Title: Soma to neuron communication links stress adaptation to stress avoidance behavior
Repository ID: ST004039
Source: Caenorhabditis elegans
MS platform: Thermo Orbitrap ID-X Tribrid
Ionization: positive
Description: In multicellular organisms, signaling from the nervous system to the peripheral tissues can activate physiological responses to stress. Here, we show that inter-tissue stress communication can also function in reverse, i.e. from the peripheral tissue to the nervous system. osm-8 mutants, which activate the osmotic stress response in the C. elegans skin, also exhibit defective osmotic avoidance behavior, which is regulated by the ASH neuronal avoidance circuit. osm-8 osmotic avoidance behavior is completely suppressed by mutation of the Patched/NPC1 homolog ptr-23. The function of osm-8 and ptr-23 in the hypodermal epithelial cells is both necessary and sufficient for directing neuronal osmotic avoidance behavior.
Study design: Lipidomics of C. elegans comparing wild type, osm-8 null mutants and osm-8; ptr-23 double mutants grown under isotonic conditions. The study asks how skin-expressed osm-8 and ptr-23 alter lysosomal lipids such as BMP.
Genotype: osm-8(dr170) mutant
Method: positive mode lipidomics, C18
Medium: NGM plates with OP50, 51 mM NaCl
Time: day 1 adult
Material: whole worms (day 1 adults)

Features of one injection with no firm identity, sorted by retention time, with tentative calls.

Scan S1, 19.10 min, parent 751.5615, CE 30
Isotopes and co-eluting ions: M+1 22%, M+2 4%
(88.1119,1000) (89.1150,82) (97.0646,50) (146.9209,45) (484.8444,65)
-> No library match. Ranked ion formulas (unconfirmed): C46H75N2O6+ 0.12. By mass alone: 97.0646 C6H9O+, 88.1119 C5H14N+.

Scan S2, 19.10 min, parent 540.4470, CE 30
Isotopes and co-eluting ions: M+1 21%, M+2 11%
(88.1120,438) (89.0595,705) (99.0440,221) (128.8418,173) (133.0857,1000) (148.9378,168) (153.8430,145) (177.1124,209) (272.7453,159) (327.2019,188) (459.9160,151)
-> Best ion formula, uncertain: C28H62NO8+.

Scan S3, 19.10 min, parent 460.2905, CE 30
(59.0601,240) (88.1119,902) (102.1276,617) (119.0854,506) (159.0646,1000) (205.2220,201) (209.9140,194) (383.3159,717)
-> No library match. Formula: undetermined. By mass alone: 159.0646 C7H11O4+, 119.0854 C9H11+, 102.1276 C6H16N+, 88.1119 C5H14N+, 59.0601 C2H7N2+. The spectrum may be mixed.
